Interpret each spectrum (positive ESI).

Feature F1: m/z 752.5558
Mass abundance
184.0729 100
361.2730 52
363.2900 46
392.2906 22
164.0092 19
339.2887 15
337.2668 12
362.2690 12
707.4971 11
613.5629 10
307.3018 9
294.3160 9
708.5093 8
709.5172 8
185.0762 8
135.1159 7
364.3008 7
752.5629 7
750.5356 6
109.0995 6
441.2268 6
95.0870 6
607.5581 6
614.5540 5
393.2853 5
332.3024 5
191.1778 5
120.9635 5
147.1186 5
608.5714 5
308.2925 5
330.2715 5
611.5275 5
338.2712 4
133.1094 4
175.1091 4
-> Main product ions: 392.2906 C20H43NO4P+, 363.2900 C23H39O3+, 361.2730 C23H37O3+, 339.2887 C21H39O3+. Best ion formula, uncertain: C43H79NO7P+. Class: Glycerophospholipids. tR 604 s.

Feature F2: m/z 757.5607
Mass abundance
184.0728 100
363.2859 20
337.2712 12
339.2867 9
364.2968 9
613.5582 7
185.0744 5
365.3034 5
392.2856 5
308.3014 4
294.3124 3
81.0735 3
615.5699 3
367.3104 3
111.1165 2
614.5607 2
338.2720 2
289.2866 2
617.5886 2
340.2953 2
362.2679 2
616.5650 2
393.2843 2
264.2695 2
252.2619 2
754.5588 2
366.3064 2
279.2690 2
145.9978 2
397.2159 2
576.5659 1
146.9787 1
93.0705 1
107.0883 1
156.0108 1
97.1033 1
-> Best ion formula, uncertain: C42H79NO8P+. The selected precursor is its M+1 isotope peak. tR 604 s.

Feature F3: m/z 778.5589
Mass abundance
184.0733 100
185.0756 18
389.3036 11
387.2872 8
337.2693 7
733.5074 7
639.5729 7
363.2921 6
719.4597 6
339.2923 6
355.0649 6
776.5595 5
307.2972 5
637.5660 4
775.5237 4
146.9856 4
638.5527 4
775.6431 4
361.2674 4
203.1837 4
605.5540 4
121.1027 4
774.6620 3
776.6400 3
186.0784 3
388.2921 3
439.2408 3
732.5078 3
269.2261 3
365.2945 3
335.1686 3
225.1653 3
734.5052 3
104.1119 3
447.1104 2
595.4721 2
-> Best ion formula, uncertain: C41H81NO10P+. Class: Glycerophospholipids. tR 605 s.

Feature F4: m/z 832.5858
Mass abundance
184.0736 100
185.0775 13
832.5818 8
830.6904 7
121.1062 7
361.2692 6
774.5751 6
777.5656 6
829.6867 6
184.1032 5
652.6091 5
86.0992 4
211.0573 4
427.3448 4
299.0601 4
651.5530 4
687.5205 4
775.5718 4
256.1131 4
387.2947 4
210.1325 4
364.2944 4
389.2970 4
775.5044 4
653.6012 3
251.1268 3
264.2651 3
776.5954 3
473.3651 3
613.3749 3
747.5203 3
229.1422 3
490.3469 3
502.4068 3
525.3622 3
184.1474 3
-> C48H83NO8P+; most likely C48H82NO8P as [M+H]+. No structure assigned. tR 606 s.

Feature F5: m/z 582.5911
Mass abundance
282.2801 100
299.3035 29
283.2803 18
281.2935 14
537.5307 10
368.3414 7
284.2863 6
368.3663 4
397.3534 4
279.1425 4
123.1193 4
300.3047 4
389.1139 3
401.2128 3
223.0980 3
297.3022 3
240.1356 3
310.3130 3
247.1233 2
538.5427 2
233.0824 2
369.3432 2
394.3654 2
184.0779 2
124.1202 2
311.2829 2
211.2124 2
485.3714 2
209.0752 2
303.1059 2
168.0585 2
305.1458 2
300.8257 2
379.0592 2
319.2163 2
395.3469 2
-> Best ion formula, uncertain: C36H76N3O2+. This ion alone may not settle the call. tR 607 s.

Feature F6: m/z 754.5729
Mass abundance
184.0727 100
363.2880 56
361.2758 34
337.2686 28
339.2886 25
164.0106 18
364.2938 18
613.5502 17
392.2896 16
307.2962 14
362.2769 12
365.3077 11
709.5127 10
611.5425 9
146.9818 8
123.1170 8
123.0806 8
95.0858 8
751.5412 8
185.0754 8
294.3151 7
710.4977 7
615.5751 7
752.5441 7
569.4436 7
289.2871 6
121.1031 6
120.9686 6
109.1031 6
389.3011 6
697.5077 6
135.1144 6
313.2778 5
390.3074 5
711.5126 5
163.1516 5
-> Assigned ions: 363.2880 C23H39O3+, 361.2758 C23H37O3+. Best ion formula, uncertain: C43H81NO7P+. Class: Glycerophospholipids. tR 618 s.

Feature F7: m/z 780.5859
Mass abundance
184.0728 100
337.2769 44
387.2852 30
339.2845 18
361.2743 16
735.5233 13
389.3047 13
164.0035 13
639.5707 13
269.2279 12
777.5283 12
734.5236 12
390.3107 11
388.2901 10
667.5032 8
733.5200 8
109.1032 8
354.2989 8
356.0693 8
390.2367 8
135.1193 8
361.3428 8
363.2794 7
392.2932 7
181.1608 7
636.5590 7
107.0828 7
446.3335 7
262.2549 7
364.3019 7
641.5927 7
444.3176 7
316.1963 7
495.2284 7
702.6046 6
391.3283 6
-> Mass differences fit C2H8NO4P to 639.5707. Fragment formulas: 667.5032 C39H72O6P+, 639.5707 C43H75O3+, 389.3047 C25H41O3+, 361.2743 C23H37O3+, 354.2989 C21H40NO3+, 269.2279 C20H29+. Best ion formula, uncertain: C45H83NO7P+. Class: Glycerophospholipids. tR 625 s.

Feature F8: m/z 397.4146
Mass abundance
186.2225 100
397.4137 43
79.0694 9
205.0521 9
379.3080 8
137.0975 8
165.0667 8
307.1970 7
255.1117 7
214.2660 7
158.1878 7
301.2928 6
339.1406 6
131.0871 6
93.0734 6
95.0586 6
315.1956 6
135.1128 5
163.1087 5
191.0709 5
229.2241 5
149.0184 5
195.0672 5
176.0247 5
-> Best ion formula, uncertain: C25H53N2O+. A better scan would help confirm this. tR 627 s.
Structure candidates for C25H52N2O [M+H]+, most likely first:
1,3-didodecylurea, CCCCCCCCCCCCNC(=O)NCCCCCCCCCCCC 0.30
other 0.70

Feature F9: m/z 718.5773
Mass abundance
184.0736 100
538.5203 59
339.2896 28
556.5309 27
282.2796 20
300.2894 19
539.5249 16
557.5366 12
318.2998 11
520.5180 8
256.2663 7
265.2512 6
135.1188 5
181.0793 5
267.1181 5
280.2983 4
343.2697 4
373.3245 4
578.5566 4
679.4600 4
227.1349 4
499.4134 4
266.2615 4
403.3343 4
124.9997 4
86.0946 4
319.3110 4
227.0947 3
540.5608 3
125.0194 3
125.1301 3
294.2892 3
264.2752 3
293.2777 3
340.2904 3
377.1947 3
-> Mass differences fit C6H10O5 to 556.5309, C6H12O6 to 538.5203. Formula: undetermined. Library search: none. tR 628 s.

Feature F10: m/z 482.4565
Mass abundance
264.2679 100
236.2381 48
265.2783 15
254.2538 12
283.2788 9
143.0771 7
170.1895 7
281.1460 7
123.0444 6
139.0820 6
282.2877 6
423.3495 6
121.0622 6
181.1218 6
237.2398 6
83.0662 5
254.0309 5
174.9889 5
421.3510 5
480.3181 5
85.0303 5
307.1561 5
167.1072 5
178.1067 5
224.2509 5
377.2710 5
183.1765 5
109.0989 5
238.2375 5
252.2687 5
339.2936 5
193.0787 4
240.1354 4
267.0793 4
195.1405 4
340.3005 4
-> A weak lead: Cer 30:1;O2, C30H59NO3, [M+H]+. A better scan would help confirm this. tR 628 s.

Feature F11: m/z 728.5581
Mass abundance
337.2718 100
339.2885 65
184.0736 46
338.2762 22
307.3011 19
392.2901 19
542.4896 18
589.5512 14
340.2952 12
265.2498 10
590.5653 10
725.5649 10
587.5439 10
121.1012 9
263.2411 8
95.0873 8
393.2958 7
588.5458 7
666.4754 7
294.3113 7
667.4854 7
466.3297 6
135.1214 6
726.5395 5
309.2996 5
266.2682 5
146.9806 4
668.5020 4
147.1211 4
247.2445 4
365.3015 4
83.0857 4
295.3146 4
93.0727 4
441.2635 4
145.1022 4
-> Ion formula C41H79NO7P+; adduct and structure open. tR 629 s.

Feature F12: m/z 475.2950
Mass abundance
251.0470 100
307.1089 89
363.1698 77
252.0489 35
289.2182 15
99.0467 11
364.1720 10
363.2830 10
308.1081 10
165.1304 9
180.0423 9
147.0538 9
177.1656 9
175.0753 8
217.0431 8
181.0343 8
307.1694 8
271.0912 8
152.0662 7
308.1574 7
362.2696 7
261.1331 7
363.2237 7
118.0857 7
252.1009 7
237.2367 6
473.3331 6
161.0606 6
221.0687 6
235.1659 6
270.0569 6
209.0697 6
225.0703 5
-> Tentatively bis(2,4-ditert-butylphenyl) hydrogen phosphate, CC(C)(C)c1ccc(OP(=O)(O)Oc2ccc(C(C)(C)C)cc2C(C)(C)C)c(C(C)(C)C)c1 (C28H43O4P, [M+H]+). A better scan would help confirm this. tR 635 s.
Structure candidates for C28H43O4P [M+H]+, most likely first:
bis(2,4-ditert-butylphenyl) hydrogen phosphate, CC(C)(C)c1ccc(OP(=O)(O)Oc2ccc(C(C)(C)C)cc2C(C)(C)C)c(C(C)(C)C)c1 0.52
other 0.48

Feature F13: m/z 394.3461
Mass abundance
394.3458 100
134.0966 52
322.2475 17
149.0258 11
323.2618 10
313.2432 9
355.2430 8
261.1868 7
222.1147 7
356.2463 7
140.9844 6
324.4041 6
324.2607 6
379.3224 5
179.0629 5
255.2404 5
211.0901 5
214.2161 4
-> Likely DODPA, CC(C)(C)CC(C)(C)c1ccc(Nc2ccc(C(C)(C)CC(C)(C)C)cc2)cc1 (C28H43N, [M+H]+). tR 635 s.

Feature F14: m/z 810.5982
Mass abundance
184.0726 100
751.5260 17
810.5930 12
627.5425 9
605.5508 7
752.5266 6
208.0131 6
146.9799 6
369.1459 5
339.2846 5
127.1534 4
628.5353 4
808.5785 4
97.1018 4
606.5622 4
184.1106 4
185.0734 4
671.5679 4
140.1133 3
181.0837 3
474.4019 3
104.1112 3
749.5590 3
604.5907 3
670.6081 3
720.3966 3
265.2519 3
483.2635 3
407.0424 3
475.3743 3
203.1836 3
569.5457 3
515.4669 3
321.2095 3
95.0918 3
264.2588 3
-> Mass differences fit C3H9N to 751.5260. Likely the lipid PC 38:4 (C46H84NO8P, [M+H]+). tR 639 s.

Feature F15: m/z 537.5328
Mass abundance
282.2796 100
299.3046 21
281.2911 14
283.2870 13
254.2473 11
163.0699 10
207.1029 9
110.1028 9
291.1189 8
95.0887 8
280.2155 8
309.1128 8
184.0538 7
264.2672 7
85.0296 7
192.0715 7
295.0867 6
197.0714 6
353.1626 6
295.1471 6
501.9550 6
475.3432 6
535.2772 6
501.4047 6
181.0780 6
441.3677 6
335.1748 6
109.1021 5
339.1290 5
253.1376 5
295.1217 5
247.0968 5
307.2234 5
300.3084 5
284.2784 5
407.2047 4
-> Fragments: 299.3046 C18H39N2O+, 282.2796 C18H36NO+. Best ion formula, uncertain: C34H69N2O2+. tR 639 s.
Structure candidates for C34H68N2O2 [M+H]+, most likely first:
N-[2-(hexadecanoylamino)ethyl]hexadecanamide, CCCCCCCCCCCCCCCC(=O)NCCNC(=O)CCCCCCCCCCCCCCC 0.31
2-hexyl-N-[2-(2-hexyldecanoylamino)ethyl]decanamide, CCCCCCCCC(CCCCCC)C(=O)NCCNC(=O)C(CCCCCC)CCCCCCCC 0.04
other 0.65

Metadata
Organism: Homo sapiens
Mass spectrometer: maXis
Sample: clinical group: cystic fibrosis; extract: ethyl acetate and methanol; method: Bruker maXis Impact II, C18 reversed-phase LC-MS/MS; material: sputum
Project: Longitudinal CF Sputum Samples
Accession: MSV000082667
